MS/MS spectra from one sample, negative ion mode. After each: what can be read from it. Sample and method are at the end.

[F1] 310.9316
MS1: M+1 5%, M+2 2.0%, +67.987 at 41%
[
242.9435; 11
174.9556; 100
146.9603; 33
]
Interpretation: Likely inorganic or metal-containing ion. (p = 0.80). Retention 5.6 min.

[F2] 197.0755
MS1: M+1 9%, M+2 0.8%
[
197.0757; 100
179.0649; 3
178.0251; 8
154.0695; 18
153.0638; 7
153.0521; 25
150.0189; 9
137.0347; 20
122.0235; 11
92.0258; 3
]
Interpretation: Neutral losses: H2O to 179.0649, HNCO to 154.0695. Retention 5.8 min.

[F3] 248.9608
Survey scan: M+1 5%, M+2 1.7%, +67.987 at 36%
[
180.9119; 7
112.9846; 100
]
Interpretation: Probably not a sample metabolite as such: salt cluster ion, C4H4O8Na3-. This scan alone may not settle the call. (p = 0.95). Retention 5.6 min.

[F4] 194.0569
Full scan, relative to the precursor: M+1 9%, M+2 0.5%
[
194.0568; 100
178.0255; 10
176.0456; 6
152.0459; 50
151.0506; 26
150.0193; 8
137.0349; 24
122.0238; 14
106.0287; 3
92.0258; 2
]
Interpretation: [M-H]- of C8H9N3O3; a weak lead is N'-(4-nitrophenyl)acetohydrazide, CC(=O)NNc1ccc([N+](=O)[O-])cc1 or something close to it. (p = 0.51). Retention 5.8 min.
Possible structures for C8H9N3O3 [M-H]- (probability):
- 0.33 N'-(4-nitrophenyl)acetohydrazide, CC(=O)NNc1ccc([N+](=O)[O-])cc1
- 0.67 not listed

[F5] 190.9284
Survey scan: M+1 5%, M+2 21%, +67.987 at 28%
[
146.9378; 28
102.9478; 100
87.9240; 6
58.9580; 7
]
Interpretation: Likely inorganic or metal-containing ion. (p = 0.80). Retention 5.7 min.

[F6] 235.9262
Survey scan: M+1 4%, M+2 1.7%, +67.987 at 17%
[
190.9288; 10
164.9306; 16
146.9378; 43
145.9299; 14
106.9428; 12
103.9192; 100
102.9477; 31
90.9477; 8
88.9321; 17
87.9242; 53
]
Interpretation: Likely inorganic or metal-containing ion. (p = 0.80). Retention 6.1 min.

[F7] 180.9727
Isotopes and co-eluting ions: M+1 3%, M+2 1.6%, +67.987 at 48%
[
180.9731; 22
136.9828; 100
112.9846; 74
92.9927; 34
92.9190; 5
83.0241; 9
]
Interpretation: Likely inorganic or metal-containing ion. (p = 0.80). Retention 5.8 min.

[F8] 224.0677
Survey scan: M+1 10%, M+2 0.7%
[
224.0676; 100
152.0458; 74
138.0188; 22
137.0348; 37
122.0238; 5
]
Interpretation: [M-H]- of C9H11N3O4, probably 2-hydroxy-N'-(4-nitrophenyl)propanehydrazide, CC(O)C(=O)NNc1ccc([N+](=O)[O-])cc1. Likely class: Benzene and substituted derivatives. (p = 0.72). Retention 5.5 min.
Possible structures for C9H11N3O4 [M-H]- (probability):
- 0.72 2-hydroxy-N'-(4-nitrophenyl)propanehydrazide, CC(O)C(=O)NNc1ccc([N+](=O)[O-])cc1
- 0.28 not listed

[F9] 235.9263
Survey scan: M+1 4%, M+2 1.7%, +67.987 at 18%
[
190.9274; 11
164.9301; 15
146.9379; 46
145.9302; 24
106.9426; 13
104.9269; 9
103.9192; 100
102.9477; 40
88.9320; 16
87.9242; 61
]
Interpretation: Likely inorganic or metal-containing ion. (p = 0.80). Retention 5.6 min.

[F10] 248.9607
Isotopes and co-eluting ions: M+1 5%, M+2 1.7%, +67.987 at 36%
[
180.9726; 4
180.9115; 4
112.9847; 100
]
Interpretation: Likely inorganic or metal-containing ion. This scan alone may not settle the call. (p = 0.78). Retention 5.9 min.

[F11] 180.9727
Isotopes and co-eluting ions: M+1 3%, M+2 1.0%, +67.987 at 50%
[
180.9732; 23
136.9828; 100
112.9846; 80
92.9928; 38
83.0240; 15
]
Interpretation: Likely inorganic or metal-containing ion. (p = 0.80). Retention 6.1 min.

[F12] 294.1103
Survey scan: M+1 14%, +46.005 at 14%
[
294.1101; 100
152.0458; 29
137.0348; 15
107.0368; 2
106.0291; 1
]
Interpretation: Unknown. Retention 5.3 min.

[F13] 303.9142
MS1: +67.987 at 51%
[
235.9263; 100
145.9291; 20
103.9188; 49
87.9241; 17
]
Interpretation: Likely inorganic or metal-containing ion. (p = 0.80). Retention 5.3 min.

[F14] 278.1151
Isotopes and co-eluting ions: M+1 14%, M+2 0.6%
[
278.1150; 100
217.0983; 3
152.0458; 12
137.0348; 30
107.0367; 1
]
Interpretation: Unknown. Retention 6.3 min.

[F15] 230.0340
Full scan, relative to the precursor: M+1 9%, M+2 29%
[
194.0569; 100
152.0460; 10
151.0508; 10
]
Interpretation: [M+Cl]- of C8H9N3O3; best candidate, uncertain: N'-(4-nitrophenyl)acetohydrazide, CC(=O)NNc1ccc([N+](=O)[O-])cc1. Likely class: Benzene and substituted derivatives. (p = 0.54). Retention 5.7 min.
Possible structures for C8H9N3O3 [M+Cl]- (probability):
- 0.54 N'-(4-nitrophenyl)acetohydrazide, CC(=O)NNc1ccc([N+](=O)[O-])cc1
- 0.46 not listed

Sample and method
Organism or sample type: Homo sapiens
Instrument: Thermo Q Exactive HF hybrid Orbitrap
Material: stool
Time: infancy
Method: reversed phase C18, negative mode, targeted PRM, derivatized SCFA
Clinical group: no peanut allergy
Sample: chromatography: Reversed phase; Acquity BEH C18 (150 x 2mm, 1.7um); treatment: control_infant
Data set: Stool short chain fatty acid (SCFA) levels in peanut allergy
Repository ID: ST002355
